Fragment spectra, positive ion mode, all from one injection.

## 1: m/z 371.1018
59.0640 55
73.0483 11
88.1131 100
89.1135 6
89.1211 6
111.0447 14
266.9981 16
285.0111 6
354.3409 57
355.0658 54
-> Reads as siloxane background ion. A better scan would help confirm this. Observed at 178 s.

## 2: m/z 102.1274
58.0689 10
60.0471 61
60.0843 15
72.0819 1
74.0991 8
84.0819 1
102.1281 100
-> Tentative composition C6H16N+. Observed at 175 s.

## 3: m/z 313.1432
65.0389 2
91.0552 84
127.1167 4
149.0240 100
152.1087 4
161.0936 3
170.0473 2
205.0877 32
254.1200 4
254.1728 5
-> [M+H]+ of C19H20O4; probably Benzyl butyl phthalate, CCCCOC(=O)c1ccccc1C(=O)OCc1ccccc1 or a near isomer. Observed at 173 s.
Structure candidates for C19H20O4 [M+H]+, most likely first: Benzyl butyl phthalate, CCCCOC(=O)c1ccccc1C(=O)OCc1ccccc1: 0.45 | other: 0.55
Annotated peaks: 149.0240 = C8H5O3+ | 91.0552 = C7H7+

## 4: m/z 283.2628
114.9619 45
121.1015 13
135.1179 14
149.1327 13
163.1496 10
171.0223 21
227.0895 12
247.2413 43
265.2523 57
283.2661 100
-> Mass differences fit H2O to 265.2523, 2 H2O to 247.2413. Observed at 184 s.

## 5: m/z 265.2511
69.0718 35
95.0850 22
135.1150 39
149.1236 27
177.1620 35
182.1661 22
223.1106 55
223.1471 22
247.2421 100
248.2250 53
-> Mass differences fit NH3 to 248.2250. Low-mass fragments fit 95.0850 C7H11+. Observed at 183 s.

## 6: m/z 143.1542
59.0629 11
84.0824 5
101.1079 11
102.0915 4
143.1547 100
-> C8H19N2+; most likely C8H18N2 as [M+H]+. No structure assigned. Observed at 185 s.

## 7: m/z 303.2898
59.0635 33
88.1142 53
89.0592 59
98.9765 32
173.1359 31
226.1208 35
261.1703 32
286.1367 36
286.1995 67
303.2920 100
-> Low-mass fragments fit 89.0592 C4H9O2+. Possible markers: 89.0592 (polyethylene glycol unit). Observed at 168 s.

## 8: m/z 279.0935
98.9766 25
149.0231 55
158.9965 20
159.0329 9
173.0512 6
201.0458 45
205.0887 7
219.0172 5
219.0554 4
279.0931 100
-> The ion is C18H16OP+. Observed at 178 s.

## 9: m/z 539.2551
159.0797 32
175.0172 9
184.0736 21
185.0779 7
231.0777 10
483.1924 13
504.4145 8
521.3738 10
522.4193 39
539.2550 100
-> Mass differences fit C4H8 to 483.1924. Observed at 174 s.

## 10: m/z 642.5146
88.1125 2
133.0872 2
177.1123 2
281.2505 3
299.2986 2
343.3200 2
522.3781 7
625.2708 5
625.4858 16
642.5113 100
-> Tentative composition C33H72NO10+. This spectrum alone may not be enough to confirm it. Observed at 172 s.
Structure candidates for C33H68O10 [M+NH4]+, most likely first: CCCCCCCCCCCCCCCOCCOCCOCCOCCOCCOCCOCCOCCOCCO: 0.25 | other: 0.75
Annotated peaks: 642.5113 = C33H72NO10+ precursor | 625.4858 = C33H69O10+ loss of NH3 | 343.3200 = C21H43O3+ | 177.1123 = C8H17O4+

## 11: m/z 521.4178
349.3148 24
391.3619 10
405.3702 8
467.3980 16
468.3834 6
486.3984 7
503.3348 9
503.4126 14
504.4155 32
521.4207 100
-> Tentative composition C32H57O5+. A better scan would help confirm this. Observed at 176 s.

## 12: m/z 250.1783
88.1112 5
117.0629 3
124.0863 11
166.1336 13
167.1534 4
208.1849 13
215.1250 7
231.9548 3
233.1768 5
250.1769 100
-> The ion is C13H25NNaO2+. Another ion of the same compound would help confirm this. Observed at 181 s.

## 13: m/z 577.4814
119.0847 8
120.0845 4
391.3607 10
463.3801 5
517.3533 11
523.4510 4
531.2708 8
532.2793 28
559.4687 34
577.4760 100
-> Mass differences fit H2O to 559.4687, 3 H2O to 523.4510. Low-mass fragments fit 119.0847 C9H11+. Observed at 182 s.

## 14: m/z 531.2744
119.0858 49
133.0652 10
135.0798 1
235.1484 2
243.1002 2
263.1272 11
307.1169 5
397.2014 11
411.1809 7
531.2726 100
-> Tentative composition C33H39O6+. Another ion of the same compound would help confirm this. Observed at 178 s.
Annotated peaks: 531.2726 = C33H39O6+ precursor | 411.1809 = C24H27O6+ | 397.2014 = C24H29O5+ | 307.1169 = C16H19O6+ | 263.1272 = C15H19O4+ | 235.1484 = C18H19+ | 133.0652 = C9H9O+ | 119.0858 = C9H11+

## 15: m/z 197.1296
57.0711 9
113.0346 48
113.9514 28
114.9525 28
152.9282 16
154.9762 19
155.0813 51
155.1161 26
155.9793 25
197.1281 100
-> Tentative composition C10H17N2O2+. A better scan would help confirm this. Observed at 170 s.

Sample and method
Run type: pooled QC
Method: positive mode
Dataset: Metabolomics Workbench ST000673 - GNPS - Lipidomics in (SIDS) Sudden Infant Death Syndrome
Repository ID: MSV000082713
